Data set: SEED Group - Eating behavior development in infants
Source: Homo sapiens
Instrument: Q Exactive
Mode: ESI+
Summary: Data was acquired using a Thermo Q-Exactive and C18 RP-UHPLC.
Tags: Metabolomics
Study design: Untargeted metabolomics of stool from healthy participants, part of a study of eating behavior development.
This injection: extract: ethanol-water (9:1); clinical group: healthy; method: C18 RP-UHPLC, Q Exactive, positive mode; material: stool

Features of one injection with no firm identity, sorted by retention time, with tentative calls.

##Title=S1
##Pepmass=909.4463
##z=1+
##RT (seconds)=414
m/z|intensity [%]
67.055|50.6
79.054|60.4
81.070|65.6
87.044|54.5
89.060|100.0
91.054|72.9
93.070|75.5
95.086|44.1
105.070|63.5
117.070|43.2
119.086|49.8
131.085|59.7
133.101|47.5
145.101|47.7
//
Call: Fragments with one fitting formula: 145.101 C11H13+, 131.085 C10H11+, 119.086 C9H11+, 117.070 C9H9+, 105.070 C8H9+, 95.086 C7H11+, 93.070 C7H9+, 91.054 C7H7+, 89.060 C4H9O2+, 87.044 C4H7O2+, 81.070 C6H9+, 79.054 C6H7+, 67.055 C5H7+. Commonly read as 91.054 (benzyl or tropylium), 89.060 (polyethylene glycol unit), though other structures fit.

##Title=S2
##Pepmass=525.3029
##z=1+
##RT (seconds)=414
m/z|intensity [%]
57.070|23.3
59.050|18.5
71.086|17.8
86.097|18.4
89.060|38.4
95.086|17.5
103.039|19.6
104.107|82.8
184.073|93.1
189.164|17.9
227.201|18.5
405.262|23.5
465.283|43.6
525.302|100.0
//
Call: Neutral losses: C2H4O2 to 465.283. Fragments with one fitting formula: 104.107 C5H14NO+, 103.039 C4H7O3+, 95.086 C7H11+, 89.060 C4H9O2+, 86.097 C5H12N+, 71.086 C5H11+, 59.050 C3H7O+, 57.070 C4H9+. Commonly read as 104.107 (choline), 89.060 (polyethylene glycol unit), though other structures fit.

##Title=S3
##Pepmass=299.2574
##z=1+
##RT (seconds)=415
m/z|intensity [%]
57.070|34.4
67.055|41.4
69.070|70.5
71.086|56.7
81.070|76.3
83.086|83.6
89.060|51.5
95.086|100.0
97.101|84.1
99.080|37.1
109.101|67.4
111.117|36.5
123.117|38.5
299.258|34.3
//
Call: Ion C18H35O3+, likely [M+H]+ of C18H34O3; structure open. Likely class: Fatty Acyls. Estimated probability 0.82.
Chance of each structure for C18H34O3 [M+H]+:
- 9-Oxooctadecanoic acid, CCCCCCCCCC(=O)CCCCCCCC(=O)O, p=0.30
- 10-Oxooctadecanoic acid, CCCCCCCCC(=O)CCCCCCCCC(=O)O, p=0.05
- FA 18:1+1O, CCCCCCCCC1OC1CCCCCCCC(=O)O, p=0.04
- none of these, p=0.61
Annotated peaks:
- 57.070 C4H9+
- 67.055 C5H7+
- 69.070 C5H9+
- 71.086 C5H11+
- 81.070 C6H9+
- 83.086 C6H11+
- 95.086 C7H11+
- 97.101 C7H13+
- 99.080 C6H11O+
- 109.101 C8H13+
- 111.117 C8H15+
- 123.117 C9H15+
- 299.258 C18H35O3+ (precursor)

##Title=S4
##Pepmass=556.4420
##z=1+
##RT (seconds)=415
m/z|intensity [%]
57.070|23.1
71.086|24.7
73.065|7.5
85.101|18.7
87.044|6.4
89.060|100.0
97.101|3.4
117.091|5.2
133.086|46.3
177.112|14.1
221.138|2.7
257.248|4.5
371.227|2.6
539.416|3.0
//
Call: [M+NH4]+ of C28H58O9; probably Octaethylene glycol monododecyl ether, CCCCCCCCCCCCOCCOCCOCCOCCOCCOCCOCCOCCO or a near isomer. Likely class: Organooxygen compounds. Estimated probability 0.74.
Chance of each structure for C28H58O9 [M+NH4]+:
- Octaethylene glycol monododecyl ether, CCCCCCCCCCCCOCCOCCOCCOCCOCCOCCOCCOCCO, p=0.74
- none of these, p=0.26
Annotated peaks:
- 57.070 C4H9+
- 71.086 C5H11+
- 73.065 C4H9O+
- 85.101 C6H13+
- 87.044 C4H7O2+
- 89.060 C4H9O2+
- 117.091 C6H13O2+
- 177.112 C8H17O4+
- 257.248 C16H33O2+

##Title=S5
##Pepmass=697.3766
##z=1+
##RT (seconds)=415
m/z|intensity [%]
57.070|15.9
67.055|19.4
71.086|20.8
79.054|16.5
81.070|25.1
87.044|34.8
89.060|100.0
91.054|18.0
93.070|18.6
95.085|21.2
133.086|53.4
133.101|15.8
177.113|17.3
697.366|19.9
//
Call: Tentative formulas, best first: C36H57O13+ (score 0.18, explains 100%). Fragments with one fitting formula: 95.085 C7H11+, 93.070 C7H9+, 91.054 C7H7+, 89.060 C4H9O2+, 87.044 C4H7O2+, 81.070 C6H9+, 79.054 C6H7+, 71.086 C5H11+, 67.055 C5H7+, 57.070 C4H9+. Commonly read as 91.054 (benzyl or tropylium), 89.060 (polyethylene glycol unit), though other structures fit.

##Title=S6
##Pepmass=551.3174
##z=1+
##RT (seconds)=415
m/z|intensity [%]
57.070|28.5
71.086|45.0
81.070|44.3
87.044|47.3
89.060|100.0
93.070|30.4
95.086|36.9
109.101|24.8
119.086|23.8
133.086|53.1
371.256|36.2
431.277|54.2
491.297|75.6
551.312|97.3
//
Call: Tentative formulas, best first: C28H48NaO9+ (score 0.17, explains 100%). Neutral losses: C2H4O2 to 491.297, C6H12O6 to 371.256. Fragments with one fitting formula: 119.086 C9H11+, 109.101 C8H13+, 95.086 C7H11+, 93.070 C7H9+, 89.060 C4H9O2+, 87.044 C4H7O2+, 81.070 C6H9+, 71.086 C5H11+, 57.070 C4H9+. Commonly read as 89.060 (polyethylene glycol unit), though other structures fit.

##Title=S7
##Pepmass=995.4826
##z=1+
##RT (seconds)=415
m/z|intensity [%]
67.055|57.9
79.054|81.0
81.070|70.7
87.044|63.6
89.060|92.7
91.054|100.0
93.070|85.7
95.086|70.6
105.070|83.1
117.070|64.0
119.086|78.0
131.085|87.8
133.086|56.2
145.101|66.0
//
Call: Fragments with one fitting formula: 145.101 C11H13+, 131.085 C10H11+, 119.086 C9H11+, 117.070 C9H9+, 105.070 C8H9+, 95.086 C7H11+, 93.070 C7H9+, 91.054 C7H7+, 89.060 C4H9O2+, 87.044 C4H7O2+, 81.070 C6H9+, 79.054 C6H7+, 67.055 C5H7+. Commonly read as 91.054 (benzyl or tropylium), 89.060 (polyethylene glycol unit), though other structures fit.

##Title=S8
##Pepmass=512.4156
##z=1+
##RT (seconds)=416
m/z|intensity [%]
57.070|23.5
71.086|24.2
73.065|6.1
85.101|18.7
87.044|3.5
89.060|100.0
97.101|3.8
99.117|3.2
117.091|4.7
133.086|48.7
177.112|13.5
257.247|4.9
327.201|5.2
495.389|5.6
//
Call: Tentatively Dodecylheptaglycol, CCCCCCCCCCCCOCCOCCOCCOCCOCCOCCOCCO or a related isomer (C26H54O8, [M+NH4]+). Likely class: Organooxygen compounds. Estimated probability 0.54.
Chance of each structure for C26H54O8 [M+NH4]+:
- Dodecylheptaglycol, CCCCCCCCCCCCOCCOCCOCCOCCOCCOCCOCCO, p=0.54
- none of these, p=0.46
Annotated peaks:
- 57.070 C4H9+
- 71.086 C5H11+
- 73.065 C4H9O+
- 85.101 C6H13+
- 89.060 C4H9O2+
- 117.091 C6H13O2+
- 177.112 C8H17O4+
- 257.247 C16H33O2+
- 327.201 C14H31O8+
- 495.389 C26H55O8+ (NH3 lost)

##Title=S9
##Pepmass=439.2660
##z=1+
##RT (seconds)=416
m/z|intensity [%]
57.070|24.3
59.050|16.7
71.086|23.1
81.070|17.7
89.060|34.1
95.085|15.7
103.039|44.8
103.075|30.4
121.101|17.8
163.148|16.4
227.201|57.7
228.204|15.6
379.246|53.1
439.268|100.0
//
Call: Ion C22H40NaO7+, likely [M+Na]+ of C22H40O7; structure open. Estimated probability 0.75.
Annotated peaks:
- 57.070 C4H9+
- 59.050 C3H7O+
- 71.086 C5H11+
- 81.070 C6H9+
- 89.060 C4H9O2+
- 95.085 C7H11+
- 103.039 C4H7O3+
- 103.075 C5H11O2+
- 121.101 C9H13+
- 163.148 C12H19+
- 227.201 C14H27O2+
- 379.246 C20H36NaO5+ (C2H4O2 lost)
- 439.268 C22H40NaO7+ (precursor)

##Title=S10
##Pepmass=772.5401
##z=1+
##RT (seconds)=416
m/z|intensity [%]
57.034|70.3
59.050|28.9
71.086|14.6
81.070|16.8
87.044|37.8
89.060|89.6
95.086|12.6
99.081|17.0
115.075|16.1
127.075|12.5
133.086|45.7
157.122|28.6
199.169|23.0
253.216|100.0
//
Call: Ion formula probably C38H78NO14+. Another ion of the same compound would help confirm this. Estimated probability 0.72.
Annotated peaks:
- 57.034 C3H5O+
- 59.050 C3H7O+
- 71.086 C5H11+
- 81.070 C6H9+
- 87.044 C4H7O2+
- 89.060 C4H9O2+
- 95.086 C7H11+
- 99.081 C6H11O+
- 115.075 C6H11O2+
- 127.075 C7H11O2+
- 157.122 C9H17O2+
- 199.169 C12H23O2+
- 253.216 C16H29O2+

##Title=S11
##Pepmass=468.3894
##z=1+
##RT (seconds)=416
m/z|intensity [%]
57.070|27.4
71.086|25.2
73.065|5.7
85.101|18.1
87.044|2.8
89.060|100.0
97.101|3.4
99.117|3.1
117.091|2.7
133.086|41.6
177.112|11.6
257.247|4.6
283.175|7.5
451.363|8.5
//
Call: Tentatively Hexaethylene glycol monododecyl ether, CCCCCCCCCCCCOCCOCCOCCOCCOCCOCCO or a related isomer (C24H50O7, [M+NH4]+). Likely class: Organooxygen compounds. Estimated probability 0.57.
Chance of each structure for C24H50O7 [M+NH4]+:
- Hexaethylene glycol monododecyl ether, CCCCCCCCCCCCOCCOCCOCCOCCOCCOCCO, p=0.57
- none of these, p=0.43
Annotated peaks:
- 57.070 C4H9+
- 71.086 C5H11+
- 73.065 C4H9O+
- 85.101 C6H13+
- 257.247 C16H33O2+
- 283.175 C12H27O7+
- 451.363 C24H51O7+ (NH3 lost)

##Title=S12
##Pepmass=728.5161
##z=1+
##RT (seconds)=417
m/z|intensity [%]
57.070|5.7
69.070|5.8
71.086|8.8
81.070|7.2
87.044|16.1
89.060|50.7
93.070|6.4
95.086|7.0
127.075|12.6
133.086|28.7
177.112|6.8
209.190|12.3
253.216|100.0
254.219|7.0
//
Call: Tentative formulas, best first: C36H74NO13+ (score 0.47, explains 96%). Fragments with one fitting formula: 127.075 C7H11O2+, 95.086 C7H11+, 93.070 C7H9+, 89.060 C4H9O2+, 87.044 C4H7O2+, 81.070 C6H9+, 71.086 C5H11+, 69.070 C5H9+, 57.070 C4H9+. Commonly read as 89.060 (polyethylene glycol unit), though other structures fit.

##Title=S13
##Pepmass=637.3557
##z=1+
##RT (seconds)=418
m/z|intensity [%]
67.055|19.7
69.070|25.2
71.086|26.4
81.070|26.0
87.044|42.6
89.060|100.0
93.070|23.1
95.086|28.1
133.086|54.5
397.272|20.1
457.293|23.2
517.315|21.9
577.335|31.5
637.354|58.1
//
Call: Tentative formulas, best first: C34H53O11+ (score 0.17, explains 100%). Neutral losses: C2H4O2 to 577.335, C6H12O6 to 457.293. Fragments with one fitting formula: 95.086 C7H11+, 93.070 C7H9+, 89.060 C4H9O2+, 87.044 C4H7O2+, 81.070 C6H9+, 71.086 C5H11+, 69.070 C5H9+, 67.055 C5H7+. Commonly read as 89.060 (polyethylene glycol unit), though other structures fit.

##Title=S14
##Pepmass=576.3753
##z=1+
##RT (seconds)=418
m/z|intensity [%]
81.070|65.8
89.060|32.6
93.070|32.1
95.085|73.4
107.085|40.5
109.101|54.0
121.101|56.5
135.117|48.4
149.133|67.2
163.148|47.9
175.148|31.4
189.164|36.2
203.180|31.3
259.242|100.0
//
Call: Ion C29H54NO10+, likely [M+NH4]+ of C29H50O10; structure open. Estimated probability 0.77.
Annotated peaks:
- 81.070 C6H9+
- 89.060 C4H9O2+
- 93.070 C7H9+
- 95.085 C7H11+
- 107.085 C8H11+
- 109.101 C8H13+
- 121.101 C9H13+
- 135.117 C10H15+
- 149.133 C11H17+
- 163.148 C12H19+
- 175.148 C13H19+
- 189.164 C14H21+
- 203.180 C15H23+
- 259.242 C19H31+

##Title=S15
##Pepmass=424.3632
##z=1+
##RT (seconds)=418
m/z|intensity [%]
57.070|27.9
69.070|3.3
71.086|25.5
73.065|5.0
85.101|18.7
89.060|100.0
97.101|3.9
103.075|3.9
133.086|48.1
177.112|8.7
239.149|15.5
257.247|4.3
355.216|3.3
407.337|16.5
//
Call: Tentatively Laureth-5, CCCCCCCCCCCCOCCOCCOCCOCCOCCO or a related isomer (C22H46O6, [M+NH4]+). Likely class: Organooxygen compounds. Estimated probability 0.69.
Chance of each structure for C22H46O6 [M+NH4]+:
- Laureth-5, CCCCCCCCCCCCOCCOCCOCCOCCOCCO, p=0.69
- CCCCCC(C)CCCCCOCCOCCOCCOCCOCCO, p=0.07
- CCCCCCCCC(C)CCOCCOCCOCCOCCOCCO, p=0.06
- CCCCCCC(C)CCCCOCCOCCOCCOCCOCCO, p=0.03
- none of these, p=0.15
Annotated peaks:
- 57.070 C4H9+
- 71.086 C5H11+
- 73.065 C4H9O+
- 85.101 C6H13+
- 239.149 C10H23O6+
- 407.337 C22H47O6+ (NH3 lost)
